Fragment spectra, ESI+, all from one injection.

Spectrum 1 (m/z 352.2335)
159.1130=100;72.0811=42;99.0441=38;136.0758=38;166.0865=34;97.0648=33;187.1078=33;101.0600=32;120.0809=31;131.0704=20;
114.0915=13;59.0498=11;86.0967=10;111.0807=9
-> Best ion formula, uncertain: C16H34NO7+. This scan alone may not settle the call. It comes off at 111 s.
Peak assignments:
  m/z 166.0865 C9H12NO2+
  m/z 131.0704 C6H11O3+
  m/z 111.0807 C7H11O+
  m/z 101.0600 C5H9O2+
  m/z 99.0441 C5H7O2+
  m/z 97.0648 C6H9O+
  m/z 59.0498 C3H7O+

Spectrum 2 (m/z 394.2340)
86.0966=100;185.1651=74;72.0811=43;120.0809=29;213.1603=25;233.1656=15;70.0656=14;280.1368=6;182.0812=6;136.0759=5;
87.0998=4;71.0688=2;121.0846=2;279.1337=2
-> Tentatively Leu-Val-Tyr, CC(C)CC(N)C(=O)NC(C(=O)NC(Cc1ccc(O)cc1)C(=O)O)C(C)C or a related isomer (C20H31N3O5, [M+H]+). Class: Polypeptides. It comes off at 106 s.
Candidates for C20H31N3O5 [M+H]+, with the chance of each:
  Leu-Val-Tyr, CC(C)CC(N)C(=O)NC(C(=O)NC(Cc1ccc(O)cc1)C(=O)O)C(C)C, p=0.41
  Ile-Val-Tyr, CCC(C)C(N)C(=O)NC(C(=O)NC(Cc1ccc(O)cc1)C(=O)O)C(C)C, p=0.12
  something else, p=0.47
Peak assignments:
  m/z 233.1656 C14H21N2O+
  m/z 213.1603 C11H21N2O2+
  m/z 185.1651 C10H21N2O+
  m/z 182.0812 C9H12NO3+
  m/z 136.0759 C8H10NO+
  m/z 120.0809 C8H10N+
  m/z 86.0966 C5H12N+
  m/z 72.0811 C4H10N+
  m/z 70.0656 C4H8N+

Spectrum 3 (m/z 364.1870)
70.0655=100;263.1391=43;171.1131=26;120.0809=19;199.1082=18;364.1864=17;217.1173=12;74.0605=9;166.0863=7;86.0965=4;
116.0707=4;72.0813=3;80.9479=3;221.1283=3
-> Likely Thr-Pro-Phe, CC(O)C(N)C(=O)N1CCCC1C(=O)NC(Cc1ccccc1)C(=O)O or a close isomer (C18H25N3O5, [M+H]+). Class: Polypeptides. It comes off at 107 s.
Candidates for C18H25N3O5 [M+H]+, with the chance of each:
  Thr-Pro-Phe, CC(O)C(N)C(=O)N1CCCC1C(=O)NC(Cc1ccccc1)C(=O)O, p=0.73
  something else, p=0.27
Peak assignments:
  m/z 364.1864 precursor
  m/z 263.1391 C14H19N2O3+
  m/z 199.1082 C9H15N2O3+
  m/z 171.1131 C8H15N2O2+
  m/z 166.0863 C9H12NO2+
  m/z 120.0809 C8H10N+
  m/z 86.0965 C5H12N+
  m/z 74.0605 C3H8NO+
  m/z 70.0655 C4H8N+

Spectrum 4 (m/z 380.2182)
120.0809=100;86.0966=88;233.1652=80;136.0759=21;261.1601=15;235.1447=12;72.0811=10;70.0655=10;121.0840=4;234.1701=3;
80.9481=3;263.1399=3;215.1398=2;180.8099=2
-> Tentatively Leu-Phe-Thr, CC(C)CC(N)C(=O)NC(Cc1ccccc1)C(=O)NC(C(=O)O)C(C)O or a related isomer (C19H29N3O5, [M+H]+). Class: Polypeptides. It comes off at 107 s.
Candidates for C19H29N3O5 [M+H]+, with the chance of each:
  Ile-Phe-Thr, CCC(C)C(N)C(=O)NC(Cc1ccccc1)C(=O)NC(C(=O)O)C(C)O, p=0.22
  Leu-Phe-Thr, CC(C)CC(N)C(=O)NC(Cc1ccccc1)C(=O)NC(C(=O)O)C(C)O, p=0.19
  something else, p=0.59
Peak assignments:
  m/z 261.1601 C15H21N2O2+
  m/z 235.1447 C13H19N2O2+
  m/z 233.1652 C14H21N2O+
  m/z 136.0759 C8H10NO+
  m/z 120.0809 C8H10N+
  m/z 86.0966 C5H12N+
  m/z 72.0811 C4H10N+
  m/z 70.0655 C4H8N+

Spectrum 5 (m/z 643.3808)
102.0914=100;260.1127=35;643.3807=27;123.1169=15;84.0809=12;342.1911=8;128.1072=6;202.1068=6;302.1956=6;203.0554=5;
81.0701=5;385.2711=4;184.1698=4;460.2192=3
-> Fragments with one fitting formula: 128.1072 C7H14NO+, 123.1169 C9H15+, 84.0809 C5H10N+. Formula candidates: C32H55N2O11+ (98% of fragment height). It comes off at 111 s.

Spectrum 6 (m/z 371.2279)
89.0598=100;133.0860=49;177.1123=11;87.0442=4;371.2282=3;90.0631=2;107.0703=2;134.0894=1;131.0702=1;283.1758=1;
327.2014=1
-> Likely Octaethylene glycol, OCCOCCOCCOCCOCCOCCOCCOCCO (C16H34O9, [M+H]+). Class: Organooxygen compounds. It comes off at 108 s.
Candidates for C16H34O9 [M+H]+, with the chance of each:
  Octaethylene glycol, OCCOCCOCCOCCOCCOCCOCCOCCO, p=0.74
  something else, p=0.26
Peak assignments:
  m/z 371.2282 precursor
  m/z 177.1123 C8H17O4+ (*CCOCCOCCOCCO)
  m/z 133.0860 C6H13O3+ (*CCOCCOCCO)
  m/z 89.0598 C4H9O2+ (*CCOCCO)

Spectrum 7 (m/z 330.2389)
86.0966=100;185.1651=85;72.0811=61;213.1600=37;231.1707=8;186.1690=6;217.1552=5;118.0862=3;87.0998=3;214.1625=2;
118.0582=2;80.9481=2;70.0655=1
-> C16H32N3O4+; most likely C16H31N3O4 as [M+H]+. No structure assigned. Class: Polypeptides. It comes off at 110 s.
Candidates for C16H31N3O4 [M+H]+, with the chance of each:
  Leu-Val-Val, CC(C)CC(N)C(=O)NC(C(=O)NC(C(=O)O)C(C)C)C(C)C, p=0.11
  Ile-Val-Val, CCC(C)C(N)C(=O)NC(C(=O)NC(C(=O)O)C(C)C)C(C)C, p=0.05
  Val-Ile-Val, CCC(C)C(NC(=O)C(N)C(C)C)C(=O)NC(C(=O)O)C(C)C, p=0.05
  Val-Leu-Val, CC(C)CC(NC(=O)C(N)C(C)C)C(=O)NC(C(=O)O)C(C)C, p=0.03
  something else, p=0.76
Peak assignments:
  m/z 231.1707 C11H23N2O3+ (C5H9NO lost)
  m/z 217.1552 C10H21N2O3+
  m/z 213.1600 C11H21N2O2+
  m/z 185.1651 C10H21N2O+
  m/z 86.0966 C5H12N+
  m/z 72.0811 C4H10N+

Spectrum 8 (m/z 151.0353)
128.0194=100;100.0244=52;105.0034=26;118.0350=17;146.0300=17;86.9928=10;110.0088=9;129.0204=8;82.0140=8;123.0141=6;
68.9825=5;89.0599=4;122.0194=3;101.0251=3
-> Probably not a sample metabolite as such: magnesium adduct ion, MgC5H7N2O2+. It comes off at 109 s.

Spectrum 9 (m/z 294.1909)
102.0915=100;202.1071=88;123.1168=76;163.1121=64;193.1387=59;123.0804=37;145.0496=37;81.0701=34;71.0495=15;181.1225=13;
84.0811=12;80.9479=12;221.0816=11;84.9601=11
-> Best ion formula, uncertain: C13H28NO6+. This scan alone may not settle the call. It comes off at 115 s.
Candidates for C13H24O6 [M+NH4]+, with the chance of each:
  C#CCOCCOCCOCCOCCOCCO, p=0.13
  something else, p=0.87
Peak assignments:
  m/z 181.1225 C11H17O2+
  m/z 163.1121 C11H15O+
  m/z 145.0496 C6H9O4+
  m/z 123.1168 C9H15+
  m/z 123.0804 C8H11O+
  m/z 102.0915 C5H12NO+
  m/z 84.0811 C5H10N+
  m/z 81.0701 C6H9+
  m/z 71.0495 C4H7O+

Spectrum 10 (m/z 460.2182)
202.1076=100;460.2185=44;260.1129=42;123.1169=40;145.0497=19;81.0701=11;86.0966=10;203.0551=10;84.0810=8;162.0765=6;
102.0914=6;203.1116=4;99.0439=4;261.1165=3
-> Best ion formula, uncertain: C21H34NO10+. It comes off at 105 s.
Candidates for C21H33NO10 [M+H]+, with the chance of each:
  CC1(C)CC(OC(=O)CCC(=O)O)CC(C)(C)N1CCOC(=O)CCC(=O)OCC(=O)O (in silico), p=0.11
  something else, p=0.89
Peak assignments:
  m/z 460.2185 precursor
  m/z 260.1129 C11H18NO6+
  m/z 203.0551 C8H11O6+
  m/z 202.1076 C9H16NO4+
  m/z 162.0765 C6H12NO4+
  m/z 145.0497 C6H9O4+
  m/z 123.1169 C9H15+
  m/z 102.0914 C5H12NO+
  m/z 86.0966 C5H12N+
  m/z 84.0810 C5H10N+
  m/z 81.0701 C6H9+

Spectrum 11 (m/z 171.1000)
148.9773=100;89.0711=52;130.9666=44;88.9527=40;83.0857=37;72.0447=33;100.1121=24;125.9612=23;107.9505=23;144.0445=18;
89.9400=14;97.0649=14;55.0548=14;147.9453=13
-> Fragments with one fitting formula: 83.0857 C6H11+. It comes off at 106 s.

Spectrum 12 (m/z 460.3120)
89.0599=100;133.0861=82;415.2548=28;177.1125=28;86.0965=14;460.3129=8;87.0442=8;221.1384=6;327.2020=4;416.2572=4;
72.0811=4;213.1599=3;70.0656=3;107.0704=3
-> Tentatively PEG-10EO, CCOCCOCCOCCOCCOCCOCCOCCOCCOCCO (C20H42O10, [M+NH4]+). Class: Organooxygen compounds. It comes off at 115 s.
Candidates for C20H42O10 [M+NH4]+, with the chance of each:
  PEG-10EO, CCOCCOCCOCCOCCOCCOCCOCCOCCOCCO, p=0.54
  something else, p=0.46
Peak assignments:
  m/z 460.3129 precursor
  m/z 415.2548 C18H39O10+ (C2H7N lost)
  m/z 327.2020 C14H31O8+
  m/z 221.1384 C10H21O5+
  m/z 177.1125 C8H17O4+
  m/z 133.0861 C6H13O3+
  m/z 89.0599 C4H9O2+
  m/z 87.0442 C4H7O2+

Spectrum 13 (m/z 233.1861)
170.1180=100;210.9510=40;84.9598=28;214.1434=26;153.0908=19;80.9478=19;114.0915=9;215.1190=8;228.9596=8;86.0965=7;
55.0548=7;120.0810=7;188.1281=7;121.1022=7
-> Best ion formula, uncertain: C11H25N2O3+. It comes off at 116 s.

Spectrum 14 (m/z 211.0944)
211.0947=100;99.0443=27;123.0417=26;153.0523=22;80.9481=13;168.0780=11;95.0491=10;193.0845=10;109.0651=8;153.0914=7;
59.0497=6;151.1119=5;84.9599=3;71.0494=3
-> C9H16NaO4+; most likely C9H16O4 as [M+Na]+. No structure assigned. It comes off at 104 s.
Peak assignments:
  m/z 211.0947 precursor
  m/z 193.0845 C9H14NaO3+ (H2O lost)
  m/z 153.0914 C9H13O2+ (H3NaO2 lost)
  m/z 153.0523 C6H10NaO3+ (C3H6O lost)
  m/z 123.0417 C5H8NaO2+ (C4H8O2 lost)
  m/z 109.0651 C7H9O+
  m/z 99.0443 C5H7O2+
  m/z 95.0491 C6H7O+
  m/z 71.0494 C4H7O+
  m/z 59.0497 C3H7O+

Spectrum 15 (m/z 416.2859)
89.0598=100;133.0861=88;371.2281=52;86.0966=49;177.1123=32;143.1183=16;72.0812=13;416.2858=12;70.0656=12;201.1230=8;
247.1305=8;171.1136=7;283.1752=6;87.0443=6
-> Best ion formula, uncertain: C18H42NO9+. It comes off at 109 s.
Peak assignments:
  m/z 416.2858 precursor
  m/z 371.2281 C16H35O9+ (C2H7N lost)
  m/z 283.1752 C12H27O7+
  m/z 177.1123 C8H17O4+
  m/z 133.0861 C6H13O3+
  m/z 89.0598 C4H9O2+
  m/z 87.0443 C4H7O2+

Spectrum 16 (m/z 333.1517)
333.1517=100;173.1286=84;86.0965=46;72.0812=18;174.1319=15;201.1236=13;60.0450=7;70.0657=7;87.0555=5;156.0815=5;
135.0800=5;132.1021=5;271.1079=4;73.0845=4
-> Fragments with one fitting formula: 132.1021 C6H14NO2+, 87.0555 C3H7N2O+, 86.0965 C5H12N+, 72.0812 C4H10N+, 70.0657 C4H8N+, 60.0450 C2H6NO+. Formula candidates: C11H21N6O6+ (74% of fragment height). It comes off at 112 s.

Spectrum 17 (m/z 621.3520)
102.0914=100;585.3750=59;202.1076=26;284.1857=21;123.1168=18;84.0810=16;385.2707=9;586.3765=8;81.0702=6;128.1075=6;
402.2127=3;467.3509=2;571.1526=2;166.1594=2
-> Mass differences fit HCl to 585.3750. Fragments with one fitting formula: 128.1075 C7H14NO+, 123.1168 C9H15+, 102.0914 C5H12NO+, 84.0810 C5H10N+, 81.0702 C6H9+. It comes off at 108 s.

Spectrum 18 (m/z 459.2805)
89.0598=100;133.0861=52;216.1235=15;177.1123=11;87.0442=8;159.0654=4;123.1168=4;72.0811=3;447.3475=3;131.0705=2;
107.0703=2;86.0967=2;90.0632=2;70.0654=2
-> Tentatively decaethylene glycol, OCCOCCOCCOCCOCCOCCOCCOCCOCCOCCO (C20H42O11, [M+H]+). Class: Organooxygen compounds. It comes off at 118 s.
Candidates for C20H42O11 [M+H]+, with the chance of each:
  decaethylene glycol, OCCOCCOCCOCCOCCOCCOCCOCCOCCOCCO, p=0.65
  something else, p=0.35
Peak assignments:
  m/z 177.1123 C8H17O4+
  m/z 133.0861 C6H13O3+
  m/z 89.0598 C4H9O2+
  m/z 87.0442 C4H7O2+

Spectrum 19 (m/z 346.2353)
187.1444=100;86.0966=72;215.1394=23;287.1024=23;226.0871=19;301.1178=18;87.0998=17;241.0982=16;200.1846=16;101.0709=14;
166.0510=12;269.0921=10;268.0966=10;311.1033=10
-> C16H32N3O5+; most likely C16H31N3O5 as [M+H]+. No structure assigned. It comes off at 116 s.
Peak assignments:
  m/z 215.1394 C10H19N2O3+
  m/z 187.1444 C9H19N2O2+
  m/z 166.0510 C8H8NO3+
  m/z 101.0709 C4H9N2O+
  m/z 86.0966 C5H12N+

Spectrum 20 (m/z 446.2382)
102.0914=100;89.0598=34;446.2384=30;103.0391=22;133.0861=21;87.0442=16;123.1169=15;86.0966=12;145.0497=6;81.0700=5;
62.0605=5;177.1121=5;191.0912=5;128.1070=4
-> Formula candidates: C21H36NO9+ (95% of fragment height). Under C21H36NO9+: peaks explained: 191.0912 C8H15O5+, 177.1121 C8H17O4+, 145.0497 C6H9O4+, 133.0861 C6H13O3+, 123.1169 C9H15+, 103.0391 C4H7O3+, 89.0598 C4H9O2+, 87.0442 C4H7O2+, 81.0700 C6H9+. It comes off at 114 s.

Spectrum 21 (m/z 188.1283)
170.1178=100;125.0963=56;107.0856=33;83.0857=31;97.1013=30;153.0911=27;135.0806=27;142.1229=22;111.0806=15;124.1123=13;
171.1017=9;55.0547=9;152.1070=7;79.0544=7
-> Tentatively 9-amino-9-oxononanoic acid, NC(=O)CCCCCCCC(=O)O (C9H17NO3, [M+H]+). Class: Fatty Acyls. It comes off at 115 s.
Candidates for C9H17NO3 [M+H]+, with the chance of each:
  9-amino-9-oxononanoic acid, NC(=O)CCCCCCCC(=O)O, p=0.52
  8-amino-7-oxononanoic acid, CC(N)C(=O)CCCCCC(=O)O, p=0.07
  8-amino-2-methyl-8-oxooctanoic acid, CC(CCCCCC(N)=O)C(=O)O, p=0.05
  something else, p=0.36
Peak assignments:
  m/z 171.1017 C9H15O3+ (NH3 lost)
  m/z 170.1178 C9H16NO2+ (H2O lost)
  m/z 153.0911 C9H13O2+ (H2O + NH3 lost)
  m/z 152.1070 C9H14NO+ (2 H2O lost)
  m/z 142.1229 C8H16NO+ (CH2O2 lost)
  m/z 135.0806 C9H11O+ (2 H2O + NH3 lost)
  m/z 125.0963 C8H13O+ (CH5NO2 lost)
  m/z 124.1123 C8H14N+ (CH2O2 + H2O lost)
  m/z 111.0806 C7H11O+ (C2H7NO2 lost)
  m/z 107.0856 C8H11+ (CH7NO3 lost)
  m/z 97.1013 C7H13+ (C2H5NO3 lost)
  m/z 83.0857 C6H11+
  m/z 79.0544 C6H7+
  m/z 55.0547 C4H7+

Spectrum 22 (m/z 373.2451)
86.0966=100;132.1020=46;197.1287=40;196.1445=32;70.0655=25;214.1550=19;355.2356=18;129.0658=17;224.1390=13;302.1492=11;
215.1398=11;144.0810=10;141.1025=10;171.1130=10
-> Tentatively Gln-Leu-Ile, CCC(C)C(NC(=O)C(CC(C)C)NC(=O)C(N)CCC(N)=O)C(=O)O or a related isomer (C17H32N4O5, [M+H]+). It comes off at 113 s.
Candidates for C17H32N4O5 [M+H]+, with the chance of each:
  Gln-Ile-Leu, CCC(C)C(NC(=O)C(N)CCC(N)=O)C(=O)NC(CC(C)C)C(=O)O, p=0.08
  Gln-Leu-Ile, CCC(C)C(NC(=O)C(CC(C)C)NC(=O)C(N)CCC(N)=O)C(=O)O, p=0.05
  Gln-Leu-Leu, CC(C)CC(NC(=O)C(CC(C)C)NC(=O)C(N)CCC(N)=O)C(=O)O, p=0.05
  something else, p=0.82
Peak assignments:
  m/z 355.2356 C17H31N4O4+ (H2O lost)
  m/z 224.1390 C11H18N3O2+
  m/z 215.1398 C10H19N2O3+
  m/z 214.1550 C10H20N3O2+
  m/z 197.1287 C10H17N2O2+
  m/z 196.1445 C10H18N3O+
  m/z 171.1130 C8H15N2O2+
  m/z 144.0810 C10H10N+
  m/z 141.1025 C7H13N2O+
  m/z 132.1020 C6H14NO2+
  m/z 129.0658 C5H9N2O2+
  m/z 86.0966 C5H12N+
  m/z 70.0655 C4H8N+

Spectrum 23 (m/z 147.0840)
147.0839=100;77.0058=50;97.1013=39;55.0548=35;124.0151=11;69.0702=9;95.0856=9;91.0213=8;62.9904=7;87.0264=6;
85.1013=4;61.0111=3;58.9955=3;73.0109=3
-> C7H15OS+; most likely C7H14OS as [M+H]+. No structure assigned. It comes off at 106 s.
Peak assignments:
  m/z 147.0839 precursor
  m/z 97.1013 C7H13+ (H2OS lost)
  m/z 95.0856 C7H11+ (H4OS lost)
  m/z 91.0213 C3H7OS+ (C4H8 lost)
  m/z 87.0264 C4H7S+ (C3H8O lost)
  m/z 85.1013 C6H13+ (CH2OS lost)
  m/z 77.0058 C2H5OS+ (C5H10 lost)
  m/z 73.0109 C3H5S+ (C4H10O lost)
  m/z 69.0702 C5H9+ (C2H6OS lost)
  m/z 62.9904 CH3OS+ (C6H12 lost)
  m/z 61.0111 C2H5S+ (C5H10O lost)
  m/z 58.9955 C2H3S+ (C5H12O lost)
  m/z 55.0548 C4H7+ (C3H8OS lost)

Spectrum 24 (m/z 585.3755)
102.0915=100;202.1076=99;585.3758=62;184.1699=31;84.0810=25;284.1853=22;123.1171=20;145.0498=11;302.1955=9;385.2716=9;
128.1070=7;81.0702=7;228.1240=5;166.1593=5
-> Best ion formula, uncertain: C30H53N2O9+. It comes off at 105 s.
Candidates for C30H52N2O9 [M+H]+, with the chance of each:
  CC1(C)CC(OC(=O)CCC(=O)OC2CC(C)(C)N(CCOC(=O)CCC(=O)O)C(C)(C)C2)CC(C)(C)N1CCO (in silico), p=0.10
  something else, p=0.90
Peak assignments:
  m/z 585.3758 precursor
  m/z 385.2716 C20H37N2O5+
  m/z 302.1955 C15H28NO5+
  m/z 284.1853 C15H26NO4+
  m/z 228.1240 C11H18NO4+
  m/z 202.1076 C9H16NO4+
  m/z 184.1699 C11H22NO+
  m/z 166.1593 C11H20N+
  m/z 145.0498 C6H9O4+
  m/z 128.1070 C7H14NO+
  m/z 123.1171 C9H15+
  m/z 102.0915 C5H12NO+
  m/z 84.0810 C5H10N+
  m/z 81.0702 C6H9+

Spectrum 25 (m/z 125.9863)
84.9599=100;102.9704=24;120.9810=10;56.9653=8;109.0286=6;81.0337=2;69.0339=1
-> Probably not a sample metabolite as such: calcium adduct ion, CaC3H4NO2+. It comes off at 115 s.

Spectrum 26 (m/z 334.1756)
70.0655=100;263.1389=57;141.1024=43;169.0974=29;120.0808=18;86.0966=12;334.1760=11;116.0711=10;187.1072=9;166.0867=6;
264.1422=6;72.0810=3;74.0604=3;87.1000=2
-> Tentatively Ala-Phe-Pro, CC(N)C(=O)NC(Cc1ccccc1)C(=O)N1CCCC1C(=O)O or a related isomer (C17H23N3O4, [M+H]+). It comes off at 105 s.
Candidates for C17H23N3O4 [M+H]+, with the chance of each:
  Ala-Phe-Pro, CC(N)C(=O)NC(Cc1ccccc1)C(=O)N1CCCC1C(=O)O, p=0.26
  Ala-Pro-Phe, CC(N)C(=O)N1CCCC1C(=O)NC(Cc1ccccc1)C(=O)O, p=0.22
  something else, p=0.52
Peak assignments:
  m/z 334.1760 precursor
  m/z 263.1389 C14H19N2O3+ (C3H5NO lost)
  m/z 187.1072 C8H15N2O3+
  m/z 169.0974 C8H13N2O2+
  m/z 166.0867 C9H12NO2+
  m/z 141.1024 C7H13N2O+
  m/z 120.0808 C8H10N+
  m/z 116.0711 C5H10NO2+
  m/z 86.0966 C5H12N+
  m/z 70.0655 C4H8N+

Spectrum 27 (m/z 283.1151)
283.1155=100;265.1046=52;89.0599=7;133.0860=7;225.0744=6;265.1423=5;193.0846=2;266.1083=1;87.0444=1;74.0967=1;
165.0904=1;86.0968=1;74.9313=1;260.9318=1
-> C12H20NaO6+; most likely C12H20O6 as [M+Na]+. No structure assigned. It comes off at 116 s.
Peak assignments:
  m/z 283.1155 precursor
  m/z 265.1046 C12H18NaO5+ (H2O lost)
  m/z 225.0744 C9H14NaO5+ (C3H6O lost)
  m/z 133.0860 C6H13O3+
  m/z 89.0599 C4H9O2+

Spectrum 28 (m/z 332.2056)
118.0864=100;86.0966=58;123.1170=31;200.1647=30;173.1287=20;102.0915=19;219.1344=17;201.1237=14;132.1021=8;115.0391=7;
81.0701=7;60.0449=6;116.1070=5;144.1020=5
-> Best ion formula, uncertain: C16H30NO6+. It comes off at 118 s.
Peak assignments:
  m/z 200.1647 C11H22NO2+
  m/z 144.1020 C7H14NO2+
  m/z 132.1021 C6H14NO2+
  m/z 123.1170 C9H15+
  m/z 118.0864 C5H12NO2+
  m/z 116.1070 C6H14NO+
  m/z 115.0391 C5H7O3+
  m/z 102.0915 C5H12NO+
  m/z 86.0966 C5H12N+
  m/z 81.0701 C6H9+
  m/z 60.0449 C2H6NO+

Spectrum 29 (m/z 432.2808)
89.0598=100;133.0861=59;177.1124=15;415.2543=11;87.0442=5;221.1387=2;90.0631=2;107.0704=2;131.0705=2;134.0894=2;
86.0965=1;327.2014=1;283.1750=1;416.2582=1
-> Likely Nonaethylene glycol, OCCOCCOCCOCCOCCOCCOCCOCCOCCO (C18H38O10, [M+NH4]+). Class: Organooxygen compounds. It comes off at 113 s.
Candidates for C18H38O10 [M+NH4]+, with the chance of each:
  Nonaethylene glycol, OCCOCCOCCOCCOCCOCCOCCOCCOCCO, p=0.88
  something else, p=0.12
Peak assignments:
  m/z 415.2543 C18H39O10+ (NH3 lost)
  m/z 177.1124 C8H17O4+ (*CCOCCOCCOCCO)
  m/z 133.0861 C6H13O3+ (*CCOCCOCCO)
  m/z 89.0598 C4H9O2+ (*CCOCCO)
  m/z 87.0442 C4H7O2+

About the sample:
Source given for the study: environmental samples
Instrument: Q Exactive
Preparation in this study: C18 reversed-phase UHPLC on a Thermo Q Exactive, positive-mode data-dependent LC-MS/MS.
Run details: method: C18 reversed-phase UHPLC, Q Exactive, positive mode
Study: EMP 500 Metabolomics
Keywords: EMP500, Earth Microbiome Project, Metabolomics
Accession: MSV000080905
